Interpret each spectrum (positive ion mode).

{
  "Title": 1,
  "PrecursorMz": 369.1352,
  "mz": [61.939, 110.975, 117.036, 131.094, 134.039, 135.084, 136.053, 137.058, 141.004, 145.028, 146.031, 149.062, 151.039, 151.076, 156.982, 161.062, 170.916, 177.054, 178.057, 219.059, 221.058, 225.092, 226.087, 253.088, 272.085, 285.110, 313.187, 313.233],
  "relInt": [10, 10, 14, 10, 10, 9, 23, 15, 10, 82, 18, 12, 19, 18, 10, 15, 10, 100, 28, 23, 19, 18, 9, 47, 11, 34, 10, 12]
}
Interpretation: [M+H]+ of C21H20O6; a weak lead is curcumin, COc1cc(C=CC(=O)CC(=O)C=Cc2ccc(O)c(OC)c2)ccc1O or something close to it. A better scan would help confirm this. Eluted at 8.6 min.
Candidates for C21H20O6 [M+H]+, with the chance of each: COc1cc(C=CC(=O)CC(=O)C=Cc2cccc(O)c2OC)ccc1O 0.05; curcumin, COc1cc(C=CC(=O)CC(=O)C=Cc2ccc(O)c(OC)c2)ccc1O 0.04; COc1ccc(C=CC(=O)CC(=O)C=Cc2cccc(O)c2OC)cc1O 0.03; COc1ccc(C=CC(=O)CC(=O)C=Cc2ccc(O)c(OC)c2)cc1O 0.03; other 0.85
Peak assignments: 253.088 C16H13O3+; 225.092 C15H13O2+; 177.054 C10H9O3+; 151.076 C9H11O2+; 151.039 C8H7O3+; 145.028 C9H5O2+

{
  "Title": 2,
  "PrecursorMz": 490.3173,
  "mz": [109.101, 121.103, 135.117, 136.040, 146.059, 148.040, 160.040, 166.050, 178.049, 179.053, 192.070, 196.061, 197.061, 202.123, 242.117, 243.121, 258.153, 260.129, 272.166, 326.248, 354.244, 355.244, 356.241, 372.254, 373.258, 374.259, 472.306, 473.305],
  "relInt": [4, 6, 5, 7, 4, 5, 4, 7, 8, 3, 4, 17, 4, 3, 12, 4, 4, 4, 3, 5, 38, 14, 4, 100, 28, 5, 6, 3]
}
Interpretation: C28H44NO6+; most likely C28H43NO6 as [M+H]+. No structure assigned. Eluted at 8.6 min.
Peak assignments: 472.306 C28H42NO5+ (H2O lost); 372.254 C23H34NO3+; 354.244 C23H32NO2+; 326.248 C22H32NO+; 242.117 C15H16NO2+; 196.061 C9H10NO4+; 178.049 C9H8NO3+; 166.050 C8H8NO3+; 148.040 C8H6NO2+; 146.059 C9H8NO+; 136.040 C7H6NO2+; 135.117 C10H15+; 109.101 C8H13+

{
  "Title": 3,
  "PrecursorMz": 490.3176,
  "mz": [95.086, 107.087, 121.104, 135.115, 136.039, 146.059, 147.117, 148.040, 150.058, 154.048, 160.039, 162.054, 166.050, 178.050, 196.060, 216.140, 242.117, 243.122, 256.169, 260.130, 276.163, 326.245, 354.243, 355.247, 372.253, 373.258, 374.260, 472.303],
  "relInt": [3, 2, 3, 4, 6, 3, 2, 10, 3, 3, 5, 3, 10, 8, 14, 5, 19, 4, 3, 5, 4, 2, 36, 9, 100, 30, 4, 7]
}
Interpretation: C28H44NO6+; most likely C28H43NO6 as [M+H]+. No structure assigned. Eluted at 8.6 min.
Peak assignments: 472.303 C28H42NO5+ (H2O lost); 372.253 C23H34NO3+; 354.243 C23H32NO2+; 260.130 C15H18NO3+; 242.117 C15H16NO2+; 216.140 C14H18NO+; 196.060 C9H10NO4+; 178.050 C9H8NO3+; 166.050 C8H8NO3+; 160.039 C9H6NO2+; 148.040 C8H6NO2+; 136.039 C7H6NO2+

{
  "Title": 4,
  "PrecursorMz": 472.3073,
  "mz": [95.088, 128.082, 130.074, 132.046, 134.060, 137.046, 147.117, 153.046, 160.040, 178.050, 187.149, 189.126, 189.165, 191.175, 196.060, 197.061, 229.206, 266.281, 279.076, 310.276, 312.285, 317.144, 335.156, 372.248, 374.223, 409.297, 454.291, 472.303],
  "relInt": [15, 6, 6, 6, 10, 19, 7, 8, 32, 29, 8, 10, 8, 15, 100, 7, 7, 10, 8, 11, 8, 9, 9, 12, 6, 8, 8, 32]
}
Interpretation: Tentative composition C28H42NO5+. A better scan would help confirm this. Eluted at 8.7 min.
Peak assignments: 472.303 precursor; 310.276 C19H36NO2+; 196.060 C9H10NO4+; 189.165 C14H21+; 189.126 C13H17O+; 187.149 C14H19+; 178.050 C9H8NO3+; 160.040 C9H6NO2+; 147.117 C11H15+; 134.060 C8H8NO+; 132.046 C8H6NO+

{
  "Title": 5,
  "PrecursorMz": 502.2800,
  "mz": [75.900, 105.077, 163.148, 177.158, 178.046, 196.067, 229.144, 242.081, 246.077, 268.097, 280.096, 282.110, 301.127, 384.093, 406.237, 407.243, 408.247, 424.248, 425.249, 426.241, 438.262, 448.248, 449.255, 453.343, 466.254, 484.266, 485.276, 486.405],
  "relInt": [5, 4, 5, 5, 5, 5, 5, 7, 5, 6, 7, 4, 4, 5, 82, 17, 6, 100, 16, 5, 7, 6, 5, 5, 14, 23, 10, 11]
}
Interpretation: C28H40NO7+; most likely C28H39NO7 as [M+H]+. No structure assigned. Eluted at 8.7 min.
Peak assignments: 484.266 C28H38NO6+ (H2O lost); 449.255 C25H37O7+ (C3H3N lost); 448.248 C28H34NO4+ (3 H2O lost); 438.262 C27H36NO4+ (CH2O2 + H2O lost); 424.248 C26H34NO4+ (C2H6O3 lost); 406.237 C26H32NO3+ (C2H8O4 lost); 301.127 C14H21O7+; 268.097 C16H14NO3+; 246.077 C13H12NO4+; 242.081 C14H12NO3+; 229.144 C12H21O4+; 163.148 C12H19+

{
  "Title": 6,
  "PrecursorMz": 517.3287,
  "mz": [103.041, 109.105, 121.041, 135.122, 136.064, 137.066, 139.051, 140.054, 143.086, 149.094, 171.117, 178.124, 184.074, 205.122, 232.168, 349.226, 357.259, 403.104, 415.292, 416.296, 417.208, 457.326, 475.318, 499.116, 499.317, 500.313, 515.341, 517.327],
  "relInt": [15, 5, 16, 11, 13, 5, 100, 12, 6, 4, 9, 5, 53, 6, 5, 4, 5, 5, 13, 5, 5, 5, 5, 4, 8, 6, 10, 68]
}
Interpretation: Fragments with one fitting formula: 171.117 C13H15+, 143.086 C11H11+. Tentative formulas, best first: C26H49N2O6S+ (score 0.30, explains 84%). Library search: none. Eluted at 8.7 min.

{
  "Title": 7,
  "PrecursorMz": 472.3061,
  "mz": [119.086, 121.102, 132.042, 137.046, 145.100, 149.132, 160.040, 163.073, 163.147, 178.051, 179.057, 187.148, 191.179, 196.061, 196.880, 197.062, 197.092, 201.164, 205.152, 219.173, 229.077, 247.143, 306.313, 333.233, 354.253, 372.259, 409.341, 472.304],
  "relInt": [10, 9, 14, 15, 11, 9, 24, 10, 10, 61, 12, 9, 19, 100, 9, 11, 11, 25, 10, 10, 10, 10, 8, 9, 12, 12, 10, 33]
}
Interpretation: Tentative composition C28H42NO5+. Eluted at 8.8 min.
Peak assignments: 472.304 precursor; 219.173 C15H23O+; 201.164 C15H21+; 196.061 C9H10NO4+; 191.179 C14H23+; 187.148 C14H19+; 178.051 C9H8NO3+; 160.040 C9H6NO2+; 149.132 C11H17+; 145.100 C11H13+; 121.102 C9H13+; 119.086 C9H11+

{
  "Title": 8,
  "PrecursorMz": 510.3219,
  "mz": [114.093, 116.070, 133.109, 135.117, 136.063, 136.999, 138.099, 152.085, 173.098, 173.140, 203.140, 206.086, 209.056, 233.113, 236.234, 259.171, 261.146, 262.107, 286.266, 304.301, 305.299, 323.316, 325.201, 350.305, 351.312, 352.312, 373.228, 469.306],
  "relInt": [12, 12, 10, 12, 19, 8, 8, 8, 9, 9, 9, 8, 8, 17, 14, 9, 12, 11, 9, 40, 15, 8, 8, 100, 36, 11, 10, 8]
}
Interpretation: C28H48NO5S+; most likely C28H49NO6S as [M+H-H2O]+. No structure assigned. A better scan would help confirm this. Eluted at 8.8 min.
Candidates for C28H49NO6S [M+H-H2O]+, with the chance of each: CC(CCC(=O)NC(C)(C)CS(=O)(=O)O)C1CCC2C3CCC4CC(O)CCC4(C)C3CC(O)C12C 0.16; CC(CCC(=O)NCC(C)(C)S(=O)(=O)O)C1CCC2C3CCC4CC(O)CCC4(C)C3CC(O)C12C (in silico) 0.10; other 0.74
Peak assignments: 350.305 C22H40NO2+; 325.201 C18H29O5+; 304.301 C21H38N+; 262.107 C14H16NO4+; 206.086 C8H16NO3S+; 173.098 C9H17OS+; 135.117 C10H15+; 116.070 C5H10NO2+

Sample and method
Species: Homo sapiens
Instrument: maXis
Study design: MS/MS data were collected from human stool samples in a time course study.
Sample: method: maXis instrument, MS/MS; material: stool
Dataset: Human Stool Study from Human Stool
